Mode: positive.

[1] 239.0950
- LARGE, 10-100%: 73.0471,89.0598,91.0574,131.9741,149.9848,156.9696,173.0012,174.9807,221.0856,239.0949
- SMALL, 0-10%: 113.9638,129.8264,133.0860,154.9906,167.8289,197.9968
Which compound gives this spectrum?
Reads as metal adduct ion. Confidence 0.69. RT 3.1 min.

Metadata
Acquired on: Q Exactive
Sample: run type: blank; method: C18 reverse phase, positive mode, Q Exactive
Title: ONR Primary - Stool
